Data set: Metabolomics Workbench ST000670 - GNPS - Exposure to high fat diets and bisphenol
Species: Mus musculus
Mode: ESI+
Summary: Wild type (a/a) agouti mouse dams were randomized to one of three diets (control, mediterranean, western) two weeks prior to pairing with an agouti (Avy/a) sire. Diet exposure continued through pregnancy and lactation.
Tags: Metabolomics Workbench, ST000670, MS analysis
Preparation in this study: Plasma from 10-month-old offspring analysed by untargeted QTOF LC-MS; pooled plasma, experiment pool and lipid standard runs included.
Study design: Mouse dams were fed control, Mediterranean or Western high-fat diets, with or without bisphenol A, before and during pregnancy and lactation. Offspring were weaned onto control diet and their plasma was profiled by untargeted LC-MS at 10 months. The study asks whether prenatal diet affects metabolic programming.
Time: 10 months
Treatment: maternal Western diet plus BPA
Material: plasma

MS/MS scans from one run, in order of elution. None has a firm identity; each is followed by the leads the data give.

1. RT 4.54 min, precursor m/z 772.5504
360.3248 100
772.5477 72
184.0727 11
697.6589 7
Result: Tentatively the lipid PC 34:3;O (C42H78NO9P, [M+H]+). Another ion of the same compound would help confirm this.
Annotated peaks: 184.0727: C5H15NO4P+; 360.3248: C24H42NO+; 772.5477: C42H79NO9P+ (precursor)

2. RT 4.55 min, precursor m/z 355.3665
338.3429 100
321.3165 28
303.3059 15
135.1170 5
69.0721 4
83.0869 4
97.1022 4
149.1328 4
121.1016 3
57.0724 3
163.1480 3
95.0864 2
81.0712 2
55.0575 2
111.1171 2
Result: Ion formula probably C22H47N2O+.
Annotated peaks: 135.1170: C10H15+; 338.3429: C22H44NO+ loss of NH3

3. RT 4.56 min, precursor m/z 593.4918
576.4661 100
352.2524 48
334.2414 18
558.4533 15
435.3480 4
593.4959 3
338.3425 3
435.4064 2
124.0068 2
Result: [M+NH4]+ of C32H65NO5S; a weak lead is Sulfobacin B, CC(C)CCCCCCCCCCCC(=O)NC(CS(=O)(=O)O)C(O)CCCCCCCCCCCC(C)C or something close to it. Likely class: Fatty Acyls.
Annotated peaks: 334.2414: C17H36NO3S+; 352.2524: C17H38NO4S+; 435.3480: C24H51O4S+; 558.4533: C32H64NO4S+ loss of H2O + NH3; 576.4661: C32H66NO5S+ loss of NH3; 593.4959: C32H69N2O5S+ (precursor)

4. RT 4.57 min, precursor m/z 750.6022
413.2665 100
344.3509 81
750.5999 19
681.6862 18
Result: Formula candidates: C41H85NO8P+ (score 0.53, explains 70%). Top candidate: [M+H]+ of C41H84NO8P. Under C41H85NO8P+: main product ions: 413.2665 C19H42O7P+, 344.3509 C21H46NO2+. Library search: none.

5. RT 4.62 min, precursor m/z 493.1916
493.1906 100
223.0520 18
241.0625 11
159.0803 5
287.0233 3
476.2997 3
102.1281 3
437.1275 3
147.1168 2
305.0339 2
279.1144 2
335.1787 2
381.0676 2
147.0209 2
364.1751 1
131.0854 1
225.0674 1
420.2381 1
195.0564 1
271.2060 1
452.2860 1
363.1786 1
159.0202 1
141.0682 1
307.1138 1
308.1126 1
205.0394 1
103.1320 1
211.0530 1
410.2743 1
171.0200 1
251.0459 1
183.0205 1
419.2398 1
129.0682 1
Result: Likely formula C25H34O6P2 ([M+H]+, ion C25H35O6P2+). Likely class: Benzene and substituted derivatives.
Annotated peaks: 131.0854: C10H11+; 141.0682: C4H14O3P+; 147.0209: C5H8O3P+; 147.1168: C11H15+; 159.0202: C6H8O3P+; 159.0803: C11H11O+; 223.0520: C11H12O3P+; 225.0674: C11H14O3P+; 271.2060: C19H27O+; 287.0233: C11H13O5P2+; 305.0339: C11H15O6P2+; 335.1787: C19H28O3P+; 381.0676: C17H19O6P2+; 437.1275: C21H27O6P2+ loss of C4H8; 493.1906: C25H35O6P2+ (precursor)
Chance of each structure for C25H34O6P2 [M+H]+: CC(C)(C)c1ccccc1OP1OCC2(CO1)COP(Oc1ccccc1C(C)(C)C)OC2, p=23%; CC(C)(C)c1ccc(OP2OCC3(COP(Oc4ccccc4)OC3)CO2)c(C(C)(C)C)c1 (in silico), p=13%; not listed, p=64%

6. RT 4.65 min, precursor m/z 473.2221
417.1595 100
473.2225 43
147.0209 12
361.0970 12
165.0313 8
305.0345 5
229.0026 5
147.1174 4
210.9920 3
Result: Losses from the precursor: C4H8 to 417.1595. Formula candidates: C23H39O6P2+ (score 0.19, explains 97%). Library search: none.

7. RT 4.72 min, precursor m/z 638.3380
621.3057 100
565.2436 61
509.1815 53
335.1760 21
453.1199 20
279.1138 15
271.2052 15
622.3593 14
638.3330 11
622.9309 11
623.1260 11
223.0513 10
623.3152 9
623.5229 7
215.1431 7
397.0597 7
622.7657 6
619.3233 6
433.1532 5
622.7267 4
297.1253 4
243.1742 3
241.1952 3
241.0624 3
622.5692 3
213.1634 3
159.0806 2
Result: Ion formula C33H54NO7P2+; adduct and structure open. Another ion of the same compound would help confirm this.

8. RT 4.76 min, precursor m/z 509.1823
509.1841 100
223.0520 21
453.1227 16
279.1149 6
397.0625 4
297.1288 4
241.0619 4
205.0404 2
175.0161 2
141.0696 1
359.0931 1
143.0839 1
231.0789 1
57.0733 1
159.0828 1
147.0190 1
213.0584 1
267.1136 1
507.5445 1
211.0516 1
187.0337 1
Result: Likely metal adduct ion.

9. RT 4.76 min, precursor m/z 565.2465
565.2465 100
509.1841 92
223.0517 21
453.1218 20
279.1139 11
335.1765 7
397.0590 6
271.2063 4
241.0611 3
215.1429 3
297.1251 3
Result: Ion formula probably C29H43O7P2+.
Annotated peaks: 223.0517: C11H12O3P+; 271.2063: C19H27O+; 397.0590: C17H19O7P2+; 453.1218: C21H27O7P2+; 509.1841: C25H35O7P2+ loss of C4H8; 565.2465: C29H43O7P2+ (precursor)

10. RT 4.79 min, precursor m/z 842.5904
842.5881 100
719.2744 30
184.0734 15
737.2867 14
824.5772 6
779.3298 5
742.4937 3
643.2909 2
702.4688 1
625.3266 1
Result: Ion formula probably C46H85NO10P+.

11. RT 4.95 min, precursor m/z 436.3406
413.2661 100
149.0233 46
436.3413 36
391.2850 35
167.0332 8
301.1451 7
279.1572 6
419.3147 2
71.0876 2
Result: Ion formula C26H46NO4+; adduct and structure open. A better scan would help confirm this.

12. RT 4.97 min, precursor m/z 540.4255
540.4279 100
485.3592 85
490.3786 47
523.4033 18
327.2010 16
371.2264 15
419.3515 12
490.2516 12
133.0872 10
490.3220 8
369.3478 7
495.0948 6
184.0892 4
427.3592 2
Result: Ion formula probably C31H58NO6+.

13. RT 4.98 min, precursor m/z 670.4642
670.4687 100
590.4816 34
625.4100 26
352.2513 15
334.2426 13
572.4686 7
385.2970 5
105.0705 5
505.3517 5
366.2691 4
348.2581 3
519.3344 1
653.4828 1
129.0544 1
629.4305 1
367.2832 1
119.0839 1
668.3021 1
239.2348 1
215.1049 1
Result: Losses from the precursor: C2H7N to 625.4100. Small ions: 105.0705 C8H9+. Formula: undetermined. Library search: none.

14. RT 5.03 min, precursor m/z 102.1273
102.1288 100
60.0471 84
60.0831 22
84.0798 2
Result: Ion formula probably C6H16N+.

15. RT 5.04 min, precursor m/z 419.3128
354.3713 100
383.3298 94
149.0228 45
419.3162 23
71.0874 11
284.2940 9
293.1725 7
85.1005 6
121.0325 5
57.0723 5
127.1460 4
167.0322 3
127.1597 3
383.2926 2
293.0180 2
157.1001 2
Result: Ion formula C26H43O4+; adduct and structure open. A better scan would help confirm this. Much of the strong signal is not assigned to this ion.

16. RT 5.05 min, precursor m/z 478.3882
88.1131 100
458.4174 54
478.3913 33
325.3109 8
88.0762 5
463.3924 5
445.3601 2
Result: Ion formula C29H52NO4+; adduct and structure open. A better scan would help confirm this.
Annotated peaks: 88.0762: C4H10NO+; 88.1131: C5H14N+; 325.3109: C21H41O2+; 478.3913: C29H52NO4+ (precursor)
